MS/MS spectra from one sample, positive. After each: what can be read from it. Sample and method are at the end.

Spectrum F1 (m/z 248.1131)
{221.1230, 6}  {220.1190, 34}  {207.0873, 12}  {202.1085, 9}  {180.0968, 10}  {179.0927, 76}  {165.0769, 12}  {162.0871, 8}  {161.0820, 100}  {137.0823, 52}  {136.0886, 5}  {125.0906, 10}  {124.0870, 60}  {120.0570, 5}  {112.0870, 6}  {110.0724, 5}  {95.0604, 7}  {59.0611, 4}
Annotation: Tentative composition C11H14N5O2+. (p = 0.61). Retention 6.7 min.
Peak assignments: 220.1190 = C10H14N5O+; 207.0873 = C9H11N4O2+; 202.1085 = C10H12N5+; 179.0927 = C8H11N4O+; 165.0769 = C7H9N4O+; 161.0820 = C8H9N4+; 137.0823 = C6H9N4+; 124.0870 = C6H10N3+; 112.0870 = C5H10N3+; 95.0604 = C5H7N2+; 59.0611 = C2H7N2+

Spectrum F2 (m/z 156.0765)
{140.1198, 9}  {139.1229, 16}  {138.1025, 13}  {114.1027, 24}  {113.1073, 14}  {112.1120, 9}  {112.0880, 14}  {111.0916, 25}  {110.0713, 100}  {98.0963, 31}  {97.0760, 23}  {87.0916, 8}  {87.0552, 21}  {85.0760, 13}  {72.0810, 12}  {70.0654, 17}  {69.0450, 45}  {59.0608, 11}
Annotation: Tentatively histidine, NC(Cc1c[nH]cn1)C(=O)O (C6H9N3O2, [M+H]+). (p = 0.63). Retention 6.7 min.
Peak assignments: 110.0713 = C5H8N3+; 97.0760 = C5H9N2+; 87.0552 = C3H7N2O+; 85.0760 = C4H9N2+; 72.0810 = C4H10N+; 70.0654 = C4H8N+; 69.0450 = C3H5N2+; 59.0608 = C2H7N2+
Ranked candidates for C6H9N3O2 [M+H]+: histidine, NC(Cc1c[nH]cn1)C(=O)O (0.63); none of these (0.37)

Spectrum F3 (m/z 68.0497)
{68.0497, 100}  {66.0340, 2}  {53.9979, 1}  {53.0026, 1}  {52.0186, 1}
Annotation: C4H6N+; most likely C4H5N as [M+H]+. No structure assigned. Retention 6.7 min.

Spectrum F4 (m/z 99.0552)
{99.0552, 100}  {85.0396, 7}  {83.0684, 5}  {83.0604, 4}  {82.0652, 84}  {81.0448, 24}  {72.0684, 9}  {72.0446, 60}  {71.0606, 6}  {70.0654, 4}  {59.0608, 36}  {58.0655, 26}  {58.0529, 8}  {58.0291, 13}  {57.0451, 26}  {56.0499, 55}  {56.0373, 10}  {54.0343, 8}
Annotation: C4H7N2O+; most likely C4H6N2O as [M+H]+. No structure assigned. (p = 0.90). Retention 6.7 min.
Peak assignments: 99.0552 = precursor; 85.0396 = C3H5N2O+; 81.0448 = C4H5N2+; 72.0446 = C3H6NO+; 71.0606 = C3H7N2+; 58.0291 = C2H4NO+; 57.0451 = C2H5N2+; 56.0499 = C3H6N+; 54.0343 = C3H4N+

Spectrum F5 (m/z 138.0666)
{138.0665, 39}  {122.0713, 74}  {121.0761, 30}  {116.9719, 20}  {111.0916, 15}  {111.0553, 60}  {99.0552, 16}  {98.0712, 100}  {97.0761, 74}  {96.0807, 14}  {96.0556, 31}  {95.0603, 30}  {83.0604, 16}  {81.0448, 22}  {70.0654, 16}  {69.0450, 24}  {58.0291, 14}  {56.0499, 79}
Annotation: Tentative composition C6H8N3O+. (p = 0.74). Retention 6.8 min.
Peak assignments: 138.0665 = precursor; 111.0553 = C5H7N2O+; 99.0552 = C4H7N2O+; 96.0556 = C4H6N3+; 95.0603 = C5H7N2+; 83.0604 = C4H7N2+; 81.0448 = C4H5N2+; 70.0654 = C4H8N+; 69.0450 = C3H5N2+; 58.0291 = C2H4NO+; 56.0499 = C3H6N+

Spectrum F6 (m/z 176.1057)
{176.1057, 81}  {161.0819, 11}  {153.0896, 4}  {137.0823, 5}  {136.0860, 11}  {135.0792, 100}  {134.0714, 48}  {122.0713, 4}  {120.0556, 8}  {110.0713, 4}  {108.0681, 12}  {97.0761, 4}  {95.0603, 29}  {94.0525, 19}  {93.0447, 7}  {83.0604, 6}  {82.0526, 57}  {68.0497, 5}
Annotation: Tentative composition C11H14NO+. The call may need more than this one scan. Retention 6.8 min.

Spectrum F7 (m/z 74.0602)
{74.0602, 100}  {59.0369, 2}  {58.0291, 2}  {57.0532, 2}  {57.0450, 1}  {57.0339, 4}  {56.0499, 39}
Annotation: C3H8NO+; most likely C3H7NO as [M+H]+. No structure assigned. (p = 0.96). Retention 6.8 min.
Peak assignments: 74.0602 = precursor; 58.0291 = C2H4NO+; 57.0339 = C3H5O+; 56.0499 = C3H6N+
Ranked candidates for C3H7NO [M+H]+: Aminoacetone, CC(=O)CN (0.42); Acetone oxime, CC(C)=NO (0.06); N-Methylacetamide, CNC(C)=O (0.03); 3-Aminopropanal, NCCC=O (0.03); none of these (0.46)

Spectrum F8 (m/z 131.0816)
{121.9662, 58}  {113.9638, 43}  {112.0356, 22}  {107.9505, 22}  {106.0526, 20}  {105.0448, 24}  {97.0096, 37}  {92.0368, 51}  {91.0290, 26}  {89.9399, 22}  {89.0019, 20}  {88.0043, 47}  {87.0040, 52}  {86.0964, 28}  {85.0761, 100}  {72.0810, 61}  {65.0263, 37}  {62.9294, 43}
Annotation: C5H11N2O2+; most likely C5H10N2O2 as [M+H]+. No structure assigned. Much of the strong signal is not assigned to this ion. Retention 6.9 min.

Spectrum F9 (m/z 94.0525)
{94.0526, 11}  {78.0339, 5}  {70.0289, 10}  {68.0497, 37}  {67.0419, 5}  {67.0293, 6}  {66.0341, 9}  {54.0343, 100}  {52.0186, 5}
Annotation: Low-mass fragments fit 78.0339 C5H4N+, 67.0293 C3H3N2+, 66.0341 C4H4N+, 54.0343 C3H4N+. Retention 6.9 min.

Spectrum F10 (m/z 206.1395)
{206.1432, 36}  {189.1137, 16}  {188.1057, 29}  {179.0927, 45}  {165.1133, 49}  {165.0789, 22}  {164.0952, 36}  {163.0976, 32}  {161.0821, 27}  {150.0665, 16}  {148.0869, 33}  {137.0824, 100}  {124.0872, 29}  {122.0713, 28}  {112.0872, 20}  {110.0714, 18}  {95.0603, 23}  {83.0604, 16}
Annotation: Tentative composition C10H16N5+. (p = 0.68). Retention 7.0 min.
Peak assignments: 189.1137 = C10H13N4+; 188.1057 = C10H12N4+•; 165.1133 = C8H13N4+; 163.0976 = C8H11N4+; 161.0821 = C8H9N4+; 148.0869 = C8H10N3+; 137.0824 = C6H9N4+; 124.0872 = C6H10N3+; 122.0713 = C6H8N3+; 112.0872 = C5H10N3+; 110.0714 = C5H8N3+; 95.0603 = C5H7N2+; 83.0604 = C4H7N2+

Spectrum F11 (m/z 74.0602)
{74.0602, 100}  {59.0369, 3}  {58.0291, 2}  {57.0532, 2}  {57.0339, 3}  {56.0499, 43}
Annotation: C3H8NO+; most likely C3H7NO as [M+H]+. No structure assigned. (p = 0.96). Retention 7.0 min.
Peak assignments: 74.0602 = precursor; 57.0339 = C3H5O+; 56.0499 = C3H6N+
Ranked candidates for C3H7NO [M+H]+: Aminoacetone, CC(=O)CN (0.42); Acetone oxime, CC(C)=NO (0.06); N-Methylacetamide, CNC(C)=O (0.03); 3-Aminopropanal, NCCC=O (0.03); none of these (0.46)

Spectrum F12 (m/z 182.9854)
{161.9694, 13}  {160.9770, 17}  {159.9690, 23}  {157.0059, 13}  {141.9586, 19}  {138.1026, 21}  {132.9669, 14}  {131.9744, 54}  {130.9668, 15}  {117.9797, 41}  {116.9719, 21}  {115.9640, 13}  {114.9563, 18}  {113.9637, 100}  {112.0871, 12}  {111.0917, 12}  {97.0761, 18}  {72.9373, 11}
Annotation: Likely inorganic or metal-containing ion. (p = 0.80). Retention 7.0 min.

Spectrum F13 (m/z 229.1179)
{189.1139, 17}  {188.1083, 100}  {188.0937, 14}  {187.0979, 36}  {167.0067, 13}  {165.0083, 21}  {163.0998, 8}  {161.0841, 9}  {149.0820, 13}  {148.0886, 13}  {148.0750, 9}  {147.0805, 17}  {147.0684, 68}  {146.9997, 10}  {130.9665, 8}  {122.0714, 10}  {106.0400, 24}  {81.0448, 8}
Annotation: Tentative composition C11H13N6+. The call may need more than this one scan. Much of the strong signal is not assigned to this ion. Retention 7.0 min.

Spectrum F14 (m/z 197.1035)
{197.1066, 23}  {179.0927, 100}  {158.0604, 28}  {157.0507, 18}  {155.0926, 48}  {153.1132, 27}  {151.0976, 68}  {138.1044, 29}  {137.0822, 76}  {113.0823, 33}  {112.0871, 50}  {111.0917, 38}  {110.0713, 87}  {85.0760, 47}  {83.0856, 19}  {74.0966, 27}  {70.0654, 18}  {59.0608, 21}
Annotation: C8H13N4O2+; most likely C8H12N4O2 as [M+H]+. No structure assigned. (p = 0.81). Retention 7.1 min.
Peak assignments: 179.0927 = C8H11N4O+; 155.0926 = C6H11N4O+; 153.1132 = C7H13N4+; 151.0976 = C7H11N4+; 137.0822 = C6H9N4+; 113.0823 = C4H9N4+; 112.0871 = C5H10N3+; 111.0917 = C6H11N2+; 110.0713 = C5H8N3+; 85.0760 = C4H9N2+; 83.0856 = C6H11+; 70.0654 = C4H8N+; 59.0608 = C2H7N2+
Ranked candidates for C8H12N4O2 [M+H]+: 2-acetamido-3-(1H-imidazol-5-yl)propanamide, CC(=O)NC(Cc1cnc[nH]1)C(N)=O (0.09); N-acetyl-2-amino-3-(1H-imidazol-5-yl)propanamide, CC(=O)NC(=O)C(N)Cc1cnc[nH]1 (0.06); CC(=N)NC(Cc1cnc[nH]1)C(=O)O (in silico) (0.03); none of these (0.82)

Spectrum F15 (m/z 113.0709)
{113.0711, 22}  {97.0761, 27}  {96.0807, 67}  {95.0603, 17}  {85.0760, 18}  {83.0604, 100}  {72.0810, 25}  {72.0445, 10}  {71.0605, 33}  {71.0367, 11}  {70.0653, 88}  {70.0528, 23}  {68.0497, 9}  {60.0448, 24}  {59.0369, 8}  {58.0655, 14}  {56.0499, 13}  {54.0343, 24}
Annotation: C5H9N2O+; most likely C5H8N2O as [M+H]+. No structure assigned. (p = 0.77). Retention 7.1 min.
Peak assignments: 113.0711 = precursor; 95.0603 = C5H7N2+; 85.0760 = C4H9N2+; 83.0604 = C4H7N2+; 72.0445 = C3H6NO+; 71.0605 = C3H7N2+; 70.0653 = C4H8N+; 68.0497 = C4H6N+; 60.0448 = C2H6NO+; 58.0655 = C3H8N+; 56.0499 = C3H6N+; 54.0343 = C3H4N+

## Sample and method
Source: Mus musculus
MS platform: Q-Exactive
Preparation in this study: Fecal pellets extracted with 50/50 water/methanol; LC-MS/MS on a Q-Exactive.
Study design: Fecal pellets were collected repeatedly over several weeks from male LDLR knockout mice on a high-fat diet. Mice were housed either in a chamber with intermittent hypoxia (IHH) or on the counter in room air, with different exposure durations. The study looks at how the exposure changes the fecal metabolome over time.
Time: collection 9
Extract: 50/50 water/methanol
Dose: 8 weeks
Treatment: intermittent hypoxia (IHH)
Genotype: LDLR knockout
Latitude and longitude as deposited: 32.84 N, 117.26 W
Setting: In chamber
Cage: 2
Medium: high-fat diet
Material: feces
Study: Mouse Fecal Metabolites
